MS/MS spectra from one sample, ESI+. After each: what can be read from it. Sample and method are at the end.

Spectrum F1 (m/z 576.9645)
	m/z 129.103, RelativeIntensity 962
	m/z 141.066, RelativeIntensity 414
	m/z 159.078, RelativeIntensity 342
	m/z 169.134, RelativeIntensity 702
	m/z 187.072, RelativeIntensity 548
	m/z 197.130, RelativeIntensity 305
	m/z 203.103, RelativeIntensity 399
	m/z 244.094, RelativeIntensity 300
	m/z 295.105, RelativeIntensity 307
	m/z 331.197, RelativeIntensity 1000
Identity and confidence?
Fragments with one fitting formula: 169.134 C9H17N2O+, 141.066 C6H9N2O2+, 129.103 C6H13N2O+. Formula: undetermined. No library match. Retention 2.9 min.

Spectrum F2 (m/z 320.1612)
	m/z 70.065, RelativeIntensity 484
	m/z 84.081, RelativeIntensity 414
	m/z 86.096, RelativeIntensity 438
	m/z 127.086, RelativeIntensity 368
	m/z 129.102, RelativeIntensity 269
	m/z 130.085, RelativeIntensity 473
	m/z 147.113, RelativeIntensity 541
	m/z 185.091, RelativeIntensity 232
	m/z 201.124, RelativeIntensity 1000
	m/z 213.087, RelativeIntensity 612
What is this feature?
Tentatively Pro-Phe-Gly, O=C(O)CNC(=O)C(Cc1ccccc1)NC(=O)C1CCCN1 or a related isomer (C16H21N3O4, [M+H]+). Likely class: Polypeptides. A better scan would help confirm this. (p = 0.68). Retention 2.9 min.
Chance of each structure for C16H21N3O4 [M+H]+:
- Pro-Phe-Gly, O=C(O)CNC(=O)C(Cc1ccccc1)NC(=O)C1CCCN1: 0.68
- none of these: 0.32
Peak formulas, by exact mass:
- 213.087: C9H13N2O4+
- 201.124: C9H17N2O3+
- 147.113: C6H15N2O2+
- 129.102: C6H13N2O+
- 127.086: C6H11N2O+
- 86.096: C5H12N+
- 84.081: C5H10N+
- 70.065: C4H8N+

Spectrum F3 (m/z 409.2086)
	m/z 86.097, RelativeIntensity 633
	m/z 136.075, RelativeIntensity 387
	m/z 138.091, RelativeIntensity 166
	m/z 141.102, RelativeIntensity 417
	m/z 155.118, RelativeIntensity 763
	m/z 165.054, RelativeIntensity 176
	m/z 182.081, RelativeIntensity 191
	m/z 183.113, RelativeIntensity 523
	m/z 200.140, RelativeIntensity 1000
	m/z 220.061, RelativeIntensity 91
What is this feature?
Tentatively Asn-Leu-Tyr, CC(C)CC(NC(=O)C(N)CC(N)=O)C(=O)NC(Cc1ccc(O)cc1)C(=O)O or a related isomer (C19H28N4O6, [M+H]+). Likely class: Polypeptides. (p = 0.52). Retention 2.9 min.
Chance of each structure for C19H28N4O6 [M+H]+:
- Asn-Leu-Tyr, CC(C)CC(NC(=O)C(N)CC(N)=O)C(=O)NC(Cc1ccc(O)cc1)C(=O)O: 0.42
- Asn-Ile-Tyr, CCC(C)C(NC(=O)C(N)CC(N)=O)C(=O)NC(Cc1ccc(O)cc1)C(=O)O: 0.10
- none of these: 0.48
Peak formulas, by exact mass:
- 220.061: C11H10NO4+
- 200.140: C9H18N3O2+
- 183.113: C9H15N2O2+
- 182.081: C9H12NO3+
- 165.054: C9H9O3+
- 155.118: C8H15N2O+
- 141.102: C7H13N2O+
- 138.091: C8H12NO+
- 136.075: C8H10NO+
- 86.097: C5H12N+

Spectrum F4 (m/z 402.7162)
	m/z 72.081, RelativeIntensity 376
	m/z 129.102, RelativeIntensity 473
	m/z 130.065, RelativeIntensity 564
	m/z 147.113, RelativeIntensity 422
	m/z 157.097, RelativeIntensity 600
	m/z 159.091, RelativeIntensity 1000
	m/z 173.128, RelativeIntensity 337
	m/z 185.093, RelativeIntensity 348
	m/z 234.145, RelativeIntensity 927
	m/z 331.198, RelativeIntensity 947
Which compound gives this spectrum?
Fragments with one fitting formula: 159.091 C10H11N2+, 157.097 C7H13N2O2+, 147.113 C6H15N2O2+, 130.065 C9H8N+, 129.102 C6H13N2O+, 72.081 C4H10N+. Formula: undetermined. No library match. Retention 2.9 min.

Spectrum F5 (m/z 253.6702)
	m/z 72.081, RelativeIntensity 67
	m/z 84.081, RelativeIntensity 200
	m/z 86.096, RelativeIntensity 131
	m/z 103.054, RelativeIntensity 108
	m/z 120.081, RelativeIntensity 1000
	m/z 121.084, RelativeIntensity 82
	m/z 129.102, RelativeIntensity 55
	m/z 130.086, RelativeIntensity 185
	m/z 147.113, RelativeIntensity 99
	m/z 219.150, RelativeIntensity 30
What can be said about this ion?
Formula: undetermined. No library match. Retention 2.9 min.

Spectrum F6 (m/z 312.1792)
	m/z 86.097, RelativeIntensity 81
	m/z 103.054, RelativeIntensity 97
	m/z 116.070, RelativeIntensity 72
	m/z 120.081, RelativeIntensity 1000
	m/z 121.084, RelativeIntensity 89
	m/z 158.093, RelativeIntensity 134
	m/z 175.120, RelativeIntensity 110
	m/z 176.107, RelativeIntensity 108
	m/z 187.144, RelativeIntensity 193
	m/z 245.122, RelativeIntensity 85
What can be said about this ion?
Fragments with one fitting formula: 120.081 C8H10N+, 86.097 C5H12N+. Formula: undetermined. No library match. Retention 2.9 min.

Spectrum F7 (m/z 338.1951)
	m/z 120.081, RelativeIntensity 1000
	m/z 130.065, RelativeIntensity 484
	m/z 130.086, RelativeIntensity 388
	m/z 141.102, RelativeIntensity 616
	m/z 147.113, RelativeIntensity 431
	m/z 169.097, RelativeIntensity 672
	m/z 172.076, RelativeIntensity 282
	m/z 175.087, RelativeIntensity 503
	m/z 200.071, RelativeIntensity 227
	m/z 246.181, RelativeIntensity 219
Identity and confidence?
Tentative composition C16H29NNaO5+. Another ion of the same compound would help confirm this. Retention 3.0 min.

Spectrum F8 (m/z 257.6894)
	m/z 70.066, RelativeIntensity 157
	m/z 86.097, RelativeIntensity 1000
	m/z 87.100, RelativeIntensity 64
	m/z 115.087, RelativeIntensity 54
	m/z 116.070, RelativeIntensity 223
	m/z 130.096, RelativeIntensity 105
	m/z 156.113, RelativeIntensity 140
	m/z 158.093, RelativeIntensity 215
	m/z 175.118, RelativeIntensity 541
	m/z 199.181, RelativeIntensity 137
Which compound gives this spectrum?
Formula: undetermined. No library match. Retention 3.0 min.

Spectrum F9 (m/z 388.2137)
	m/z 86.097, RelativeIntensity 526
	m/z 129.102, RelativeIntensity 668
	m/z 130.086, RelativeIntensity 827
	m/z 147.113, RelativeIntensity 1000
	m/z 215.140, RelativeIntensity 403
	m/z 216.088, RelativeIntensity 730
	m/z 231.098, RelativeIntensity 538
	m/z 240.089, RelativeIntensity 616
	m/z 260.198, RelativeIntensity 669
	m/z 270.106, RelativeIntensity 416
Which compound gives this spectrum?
Fragments with one fitting formula: 147.113 C6H15N2O2+, 130.086 C6H12NO2+, 129.102 C6H13N2O+. Formula: undetermined. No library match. Retention 3.0 min.

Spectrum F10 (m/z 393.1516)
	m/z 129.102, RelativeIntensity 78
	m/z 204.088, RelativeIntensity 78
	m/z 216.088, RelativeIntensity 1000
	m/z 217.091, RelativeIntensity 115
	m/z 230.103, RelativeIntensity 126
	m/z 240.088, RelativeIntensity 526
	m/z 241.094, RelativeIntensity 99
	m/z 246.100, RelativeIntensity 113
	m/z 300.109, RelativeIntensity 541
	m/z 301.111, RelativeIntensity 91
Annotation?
[M+H]+ of C16H20N6O6; best candidate, uncertain: COC(=O)NC(C(=O)OC)C(O)Cc1c(C)nc2n(C)c3nc[nH]c3c(=O)n12. Likely class: Carboxylic acids and derivatives. (p = 0.65). Retention 3.0 min.
Chance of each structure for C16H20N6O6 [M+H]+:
- COC(=O)NC(C(=O)OC)C(O)Cc1c(C)nc2n(C)c3nc[nH]c3c(=O)n12: 0.65
- COC(=O)NC(CC(O)c1c(C)nc2n(C)c3nc[nH]c3c(=O)n12)C(=O)OC (in silico): 0.03
- none of these: 0.32
Peak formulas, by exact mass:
- 300.109: C14H14N5O3+ loss of C2H7NO3
- 246.100: C11H12N5O2+
- 240.088: C12H10N5O+
- 216.088: C10H10N5O+
- 204.088: C9H10N5O+
- 129.102: C6H13N2O+

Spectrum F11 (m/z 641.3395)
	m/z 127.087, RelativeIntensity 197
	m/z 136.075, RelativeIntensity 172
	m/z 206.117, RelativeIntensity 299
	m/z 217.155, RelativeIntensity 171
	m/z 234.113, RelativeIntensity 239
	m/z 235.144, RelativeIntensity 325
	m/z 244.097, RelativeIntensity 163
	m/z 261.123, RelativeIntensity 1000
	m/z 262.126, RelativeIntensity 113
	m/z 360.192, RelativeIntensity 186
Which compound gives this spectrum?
Fragments with one fitting formula: 136.075 C8H10NO+, 127.087 C6H11N2O+. Formula: undetermined. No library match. Retention 3.1 min.

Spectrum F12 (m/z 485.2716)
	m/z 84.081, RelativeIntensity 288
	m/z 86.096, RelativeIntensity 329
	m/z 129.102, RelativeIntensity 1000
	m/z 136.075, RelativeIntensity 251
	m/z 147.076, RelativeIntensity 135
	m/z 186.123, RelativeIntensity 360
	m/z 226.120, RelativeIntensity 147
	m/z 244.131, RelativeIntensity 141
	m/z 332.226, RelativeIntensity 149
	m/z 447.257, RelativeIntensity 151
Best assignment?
Ion C21H37N6O7+, likely [M+H]+ of C21H36N6O7; structure open. A better scan would help confirm this. (p = 0.74). Retention 3.1 min.
Peak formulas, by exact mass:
- 447.257: C18H35N6O7+ loss of C3H2
- 226.120: C12H18O4+•
- 186.123: C8H16N3O2+
- 147.076: C5H11N2O3+
- 136.075: C8H10NO+
- 129.102: C6H13N2O+
- 86.096: C5H12N+
- 84.081: C5H10N+

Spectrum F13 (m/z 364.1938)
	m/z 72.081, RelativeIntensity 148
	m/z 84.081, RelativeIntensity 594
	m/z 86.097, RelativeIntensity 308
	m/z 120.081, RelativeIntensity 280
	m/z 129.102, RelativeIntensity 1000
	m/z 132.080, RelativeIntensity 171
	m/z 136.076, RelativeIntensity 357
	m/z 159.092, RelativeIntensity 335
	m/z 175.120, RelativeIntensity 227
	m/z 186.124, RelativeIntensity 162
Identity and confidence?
Fragments with one fitting formula: 159.092 C10H11N2+, 132.080 C9H10N+, 129.102 C6H13N2O+, 120.081 C8H10N+, 86.097 C5H12N+, 84.081 C5H10N+, 72.081 C4H10N+. Formula: undetermined. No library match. Retention 3.1 min.

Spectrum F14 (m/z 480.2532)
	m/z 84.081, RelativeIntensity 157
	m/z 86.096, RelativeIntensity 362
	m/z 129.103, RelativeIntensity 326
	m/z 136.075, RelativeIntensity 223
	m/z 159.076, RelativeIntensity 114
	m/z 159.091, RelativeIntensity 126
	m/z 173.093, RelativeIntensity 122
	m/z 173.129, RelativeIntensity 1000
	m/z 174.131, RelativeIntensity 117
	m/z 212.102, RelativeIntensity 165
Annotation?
Fragments with one fitting formula: 173.129 C8H17N2O2+, 86.096 C5H12N+, 84.081 C5H10N+. Formula: undetermined. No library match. Retention 3.1 min.

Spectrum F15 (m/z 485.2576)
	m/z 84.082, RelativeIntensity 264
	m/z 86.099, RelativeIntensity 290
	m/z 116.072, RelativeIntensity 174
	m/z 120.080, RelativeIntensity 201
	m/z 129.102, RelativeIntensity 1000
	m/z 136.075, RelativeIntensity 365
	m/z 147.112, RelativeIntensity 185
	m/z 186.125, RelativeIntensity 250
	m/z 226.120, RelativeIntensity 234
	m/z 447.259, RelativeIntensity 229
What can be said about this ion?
Fragments with one fitting formula: 136.075 C8H10NO+, 129.102 C6H13N2O+. Formula: undetermined. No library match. Retention 3.1 min.

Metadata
Sample origin: Acinonyx jubatus
Acquired on: maXis
Preparation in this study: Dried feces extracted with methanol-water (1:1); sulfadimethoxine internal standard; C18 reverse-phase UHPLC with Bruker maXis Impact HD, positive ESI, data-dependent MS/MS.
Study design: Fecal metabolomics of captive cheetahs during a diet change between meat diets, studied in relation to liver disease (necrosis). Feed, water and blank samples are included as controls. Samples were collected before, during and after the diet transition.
Treatment: diet change to new meat diet
Method: C18 positive ESI maXis
Material: feces
Health: healthy
Data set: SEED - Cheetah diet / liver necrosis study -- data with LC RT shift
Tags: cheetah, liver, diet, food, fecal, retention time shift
